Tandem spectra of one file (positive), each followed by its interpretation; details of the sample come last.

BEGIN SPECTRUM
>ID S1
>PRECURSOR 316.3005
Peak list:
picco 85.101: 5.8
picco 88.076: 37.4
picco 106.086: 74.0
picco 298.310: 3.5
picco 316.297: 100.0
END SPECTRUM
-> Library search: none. Formula: undetermined. By mass alone: 106.086 C4H12NO2+, 88.076 C4H10NO+, 85.101 C6H13+. RT 9.7 min.

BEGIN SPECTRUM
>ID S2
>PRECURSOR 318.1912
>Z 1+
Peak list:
picco 113.060: 100.0 [C6H9O2+]
END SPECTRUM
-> Ion C15H28NO6+, likely [M+NH4]+ of C15H24O6; structure open. This scan alone may not settle the call. RT 9.5 min.

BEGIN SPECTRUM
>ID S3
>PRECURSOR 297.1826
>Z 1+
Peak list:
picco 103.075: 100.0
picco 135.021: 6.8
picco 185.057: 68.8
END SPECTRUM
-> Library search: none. Ranked ion formulas (unconfirmed): C13H30O5P+ 0.35. By mass alone: 103.075 C5H11O2+. RT 9.5 min.

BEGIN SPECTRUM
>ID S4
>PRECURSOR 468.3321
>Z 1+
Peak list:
picco 81.070: 4.1 [C6H9+]
picco 84.081: 55.5 [C5H10N+]
picco 95.086: 6.6 [C7H11+]
picco 109.101: 4.2 [C8H13+]
picco 130.086: 100.0 [C6H12NO2+]
picco 468.332: 77.8 [C26H46NO6+ (precursor)]
END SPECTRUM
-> Tentative composition C26H46NO6+. RT 9.6 min.

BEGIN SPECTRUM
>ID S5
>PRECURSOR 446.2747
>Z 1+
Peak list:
picco 93.070: 84.5 [C7H9+]
picco 95.085: 86.8 [C7H11+]
picco 99.044: 79.3 [C5H7O2+]
picco 107.086: 95.7 [C8H11+]
picco 119.086: 77.4 [C9H11+]
picco 121.101: 73.8 [C9H13+]
picco 133.101: 78.2 [C10H13+]
picco 411.215: 100.0
picco 429.227: 92.7
picco 446.274: 87.4 [C22H40NO8+ (precursor)]
END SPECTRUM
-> Ion C22H40NO8+, likely [M+NH4]+ of C22H36O8; structure open. RT 9.6 min.

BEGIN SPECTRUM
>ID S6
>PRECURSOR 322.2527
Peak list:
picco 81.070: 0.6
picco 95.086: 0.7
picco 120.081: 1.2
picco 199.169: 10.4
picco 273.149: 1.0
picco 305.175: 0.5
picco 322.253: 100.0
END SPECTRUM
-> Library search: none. Formula: undetermined. By mass alone: 120.081 C8H10N+, 95.086 C7H11+, 81.070 C6H9+. RT 9.8 min.

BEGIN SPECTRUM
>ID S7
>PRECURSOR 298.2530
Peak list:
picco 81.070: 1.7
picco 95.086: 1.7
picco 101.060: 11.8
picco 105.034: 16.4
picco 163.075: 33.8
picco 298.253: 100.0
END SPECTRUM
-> Tentative composition C21H32N+. Possibly formed in the source. RT 9.6 min.

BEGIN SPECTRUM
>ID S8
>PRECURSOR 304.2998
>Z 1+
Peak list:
picco 91.054: 64.8 [C7H7+]
picco 212.237: 33.3 [C14H30N+]
picco 304.300: 100.0 [C21H38N+ (precursor)]
END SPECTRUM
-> [M]+ of C21H38N: Benzododecinium, CCCCCCCCCCCC[N+](C)(C)Cc1ccccc1, or an isomer much like it. Likely class: Benzene and substituted derivatives. RT 9.8 min.
Ranked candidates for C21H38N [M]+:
  Benzododecinium, CCCCCCCCCCCC[N+](C)(C)Cc1ccccc1 0.97
  not listed 0.03

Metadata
Source given for the study: environmental samples
MS platform: Q Exactive
Study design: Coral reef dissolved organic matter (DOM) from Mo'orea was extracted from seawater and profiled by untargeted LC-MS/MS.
Setting: coral reef, Mo'orea
Method: Q Exactive LC-MS/MS, PPL extract
Material: seawater DOM (PPL extract)
Dataset: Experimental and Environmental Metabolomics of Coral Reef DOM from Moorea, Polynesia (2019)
